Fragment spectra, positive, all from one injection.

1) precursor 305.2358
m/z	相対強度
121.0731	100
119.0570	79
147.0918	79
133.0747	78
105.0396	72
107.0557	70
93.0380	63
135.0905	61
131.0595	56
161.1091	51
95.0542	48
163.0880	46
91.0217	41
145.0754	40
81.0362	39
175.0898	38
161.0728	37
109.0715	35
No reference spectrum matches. No confident formula. tR 7.2 min.

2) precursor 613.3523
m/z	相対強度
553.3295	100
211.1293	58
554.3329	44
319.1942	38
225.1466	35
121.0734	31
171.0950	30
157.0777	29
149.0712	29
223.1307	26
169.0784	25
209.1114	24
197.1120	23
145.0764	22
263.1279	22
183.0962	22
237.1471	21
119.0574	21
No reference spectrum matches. No confident formula. Mass differences fit C2H4O2 to 553.3295. tR 7.3 min.

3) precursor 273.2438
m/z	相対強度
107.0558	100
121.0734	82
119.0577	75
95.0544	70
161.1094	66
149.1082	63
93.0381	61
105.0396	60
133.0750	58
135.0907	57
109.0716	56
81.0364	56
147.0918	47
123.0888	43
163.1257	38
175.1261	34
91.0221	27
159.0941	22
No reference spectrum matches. No confident formula. tR 7.3 min.

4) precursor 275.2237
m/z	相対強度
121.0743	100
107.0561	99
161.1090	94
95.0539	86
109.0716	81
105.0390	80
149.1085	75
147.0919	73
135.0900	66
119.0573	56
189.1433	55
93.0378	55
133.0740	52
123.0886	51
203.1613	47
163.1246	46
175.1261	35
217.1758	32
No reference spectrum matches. No confident formula. tR 7.3 min.

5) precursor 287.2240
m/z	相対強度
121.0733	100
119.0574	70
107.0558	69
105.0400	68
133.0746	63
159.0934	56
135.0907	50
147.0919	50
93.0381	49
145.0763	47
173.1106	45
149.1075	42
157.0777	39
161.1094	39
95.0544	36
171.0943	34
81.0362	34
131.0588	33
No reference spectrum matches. No confident formula. Small ions: 149.1075 C9H13N2+. tR 7.4 min.

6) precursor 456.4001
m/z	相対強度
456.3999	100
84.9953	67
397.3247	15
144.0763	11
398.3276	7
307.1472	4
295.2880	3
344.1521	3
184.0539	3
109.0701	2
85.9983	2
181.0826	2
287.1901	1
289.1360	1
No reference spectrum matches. No confident formula. Mass differences fit C3H9N to 397.3247. Small ions: 144.0763 C5H10N3O2+. tR 7.6 min.

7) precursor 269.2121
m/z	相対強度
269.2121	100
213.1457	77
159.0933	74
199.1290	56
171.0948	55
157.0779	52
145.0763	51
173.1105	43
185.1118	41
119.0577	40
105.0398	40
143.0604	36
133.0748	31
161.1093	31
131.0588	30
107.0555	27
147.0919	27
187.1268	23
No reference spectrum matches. No confident formula. tR 7.6 min.

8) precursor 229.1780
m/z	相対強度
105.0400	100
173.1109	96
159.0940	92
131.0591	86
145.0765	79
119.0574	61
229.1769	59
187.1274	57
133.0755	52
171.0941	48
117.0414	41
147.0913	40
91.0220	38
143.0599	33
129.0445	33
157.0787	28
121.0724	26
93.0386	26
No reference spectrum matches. No confident formula. tR 7.6 min.

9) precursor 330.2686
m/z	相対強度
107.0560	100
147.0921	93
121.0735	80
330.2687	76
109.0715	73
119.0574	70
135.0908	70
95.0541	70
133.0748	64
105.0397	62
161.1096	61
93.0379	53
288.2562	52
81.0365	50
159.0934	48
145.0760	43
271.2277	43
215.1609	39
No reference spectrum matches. No confident formula. Mass differences fit C2H2O to 288.2562. tR 7.6 min.

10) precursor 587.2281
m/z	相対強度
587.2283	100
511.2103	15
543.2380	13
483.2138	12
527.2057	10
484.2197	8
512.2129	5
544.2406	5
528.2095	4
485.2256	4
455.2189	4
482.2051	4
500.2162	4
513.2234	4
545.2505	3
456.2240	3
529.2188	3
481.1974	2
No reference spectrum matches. Formula candidates: C26H39N2O11S+ 0.13. Mass differences fit CO2 to 543.2380, C2H4O2 to 527.2057. tR 7.7 min.

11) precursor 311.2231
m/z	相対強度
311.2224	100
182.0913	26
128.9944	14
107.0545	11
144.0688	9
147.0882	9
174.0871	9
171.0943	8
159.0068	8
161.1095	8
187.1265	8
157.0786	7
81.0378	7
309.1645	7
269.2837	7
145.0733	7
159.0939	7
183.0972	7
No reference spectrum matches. No confident formula. tR 7.7 min.

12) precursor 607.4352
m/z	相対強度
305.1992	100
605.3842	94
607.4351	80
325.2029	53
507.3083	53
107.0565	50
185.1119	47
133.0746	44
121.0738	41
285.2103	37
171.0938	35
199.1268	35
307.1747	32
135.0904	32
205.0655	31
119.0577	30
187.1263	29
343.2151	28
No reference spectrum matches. No confident formula. tR 7.7 min.

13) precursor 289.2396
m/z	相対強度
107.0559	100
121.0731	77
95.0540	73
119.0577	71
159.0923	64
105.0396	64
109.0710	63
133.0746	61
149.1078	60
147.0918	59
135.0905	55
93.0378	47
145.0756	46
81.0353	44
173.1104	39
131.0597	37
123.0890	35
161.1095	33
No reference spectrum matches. No confident formula. Small ions: 149.1078 C9H13N2+. tR 7.7 min.

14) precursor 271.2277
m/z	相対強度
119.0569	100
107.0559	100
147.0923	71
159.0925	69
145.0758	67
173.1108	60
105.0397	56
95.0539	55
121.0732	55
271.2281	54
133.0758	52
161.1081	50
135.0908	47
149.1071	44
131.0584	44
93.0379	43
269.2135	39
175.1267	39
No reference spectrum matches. No confident formula. tR 7.7 min.

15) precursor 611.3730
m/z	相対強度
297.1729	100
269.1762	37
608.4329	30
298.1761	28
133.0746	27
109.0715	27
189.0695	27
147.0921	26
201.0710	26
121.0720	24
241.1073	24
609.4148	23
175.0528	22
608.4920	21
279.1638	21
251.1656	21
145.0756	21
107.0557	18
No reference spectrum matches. No confident formula. tR 7.8 min.

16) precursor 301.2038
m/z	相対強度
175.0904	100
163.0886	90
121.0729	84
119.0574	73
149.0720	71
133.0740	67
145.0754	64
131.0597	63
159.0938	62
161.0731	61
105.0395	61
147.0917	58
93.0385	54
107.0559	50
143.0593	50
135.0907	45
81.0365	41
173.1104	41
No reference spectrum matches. No confident formula. tR 7.9 min.

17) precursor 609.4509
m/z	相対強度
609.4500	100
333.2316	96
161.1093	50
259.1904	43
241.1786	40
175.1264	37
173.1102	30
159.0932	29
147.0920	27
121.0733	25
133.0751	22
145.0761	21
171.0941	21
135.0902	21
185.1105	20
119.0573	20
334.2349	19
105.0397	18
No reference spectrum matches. No confident formula. tR 8.0 min.

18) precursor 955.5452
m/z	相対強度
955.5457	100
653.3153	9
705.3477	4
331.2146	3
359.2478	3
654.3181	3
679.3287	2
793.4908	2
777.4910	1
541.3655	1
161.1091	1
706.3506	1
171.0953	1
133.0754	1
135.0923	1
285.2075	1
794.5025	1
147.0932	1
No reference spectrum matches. No confident formula. Mass differences fit C6H10O5 to 793.4908. Small ions: 135.0923 C8H11N2+, 133.0754 C8H9N2+. tR 8.0 min.

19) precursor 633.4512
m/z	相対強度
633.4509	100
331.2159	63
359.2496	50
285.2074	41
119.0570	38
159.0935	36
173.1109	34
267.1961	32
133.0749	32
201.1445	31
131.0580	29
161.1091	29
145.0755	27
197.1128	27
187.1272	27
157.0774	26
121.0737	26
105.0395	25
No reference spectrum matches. No confident formula. tR 8.1 min.

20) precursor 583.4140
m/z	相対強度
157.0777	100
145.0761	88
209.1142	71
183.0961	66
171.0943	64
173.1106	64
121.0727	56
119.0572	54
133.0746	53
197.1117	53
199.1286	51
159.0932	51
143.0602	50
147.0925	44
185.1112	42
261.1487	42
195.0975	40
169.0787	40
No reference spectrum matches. No confident formula. Small ions: 143.0602 C9H7N2+. tR 8.2 min.

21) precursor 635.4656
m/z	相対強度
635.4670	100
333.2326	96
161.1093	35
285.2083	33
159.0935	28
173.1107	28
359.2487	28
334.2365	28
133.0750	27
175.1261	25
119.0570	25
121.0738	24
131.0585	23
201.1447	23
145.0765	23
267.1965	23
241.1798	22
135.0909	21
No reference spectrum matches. No confident formula. tR 8.2 min.

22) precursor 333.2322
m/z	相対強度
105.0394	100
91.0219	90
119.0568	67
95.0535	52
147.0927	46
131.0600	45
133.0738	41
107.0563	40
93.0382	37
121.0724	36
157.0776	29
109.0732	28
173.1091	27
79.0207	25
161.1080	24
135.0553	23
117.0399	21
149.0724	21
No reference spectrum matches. No confident formula. tR 8.2 min.

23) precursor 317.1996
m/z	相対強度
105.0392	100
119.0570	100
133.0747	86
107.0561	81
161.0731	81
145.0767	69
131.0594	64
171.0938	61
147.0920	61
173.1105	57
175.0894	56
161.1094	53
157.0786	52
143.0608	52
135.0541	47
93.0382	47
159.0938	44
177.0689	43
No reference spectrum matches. No confident formula. Small ions: 143.0608 C9H7N2+. tR 8.3 min.

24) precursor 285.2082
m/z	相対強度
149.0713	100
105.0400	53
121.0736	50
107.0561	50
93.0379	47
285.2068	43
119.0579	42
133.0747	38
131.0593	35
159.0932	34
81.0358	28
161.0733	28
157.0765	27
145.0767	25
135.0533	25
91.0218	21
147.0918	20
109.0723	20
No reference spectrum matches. No confident formula. tR 8.3 min.

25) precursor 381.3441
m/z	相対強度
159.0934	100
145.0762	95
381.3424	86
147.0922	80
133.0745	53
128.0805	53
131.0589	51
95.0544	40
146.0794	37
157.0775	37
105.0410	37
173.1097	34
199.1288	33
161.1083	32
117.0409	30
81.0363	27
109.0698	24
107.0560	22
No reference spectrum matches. No confident formula. tR 8.4 min.

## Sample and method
Sample origin: Sarcophyton glaucum
Instrument: maXis
Extract: dichloromethane-methanol (1:1)
Latitude and longitude as deposited: 7.31 N, 134.52 E
Method: C18 reverse phase, ESI positive, maXis
Material: soft coral tissue, dried
Genotype: clade D
Title: Sarcophyton coral samples from Palau
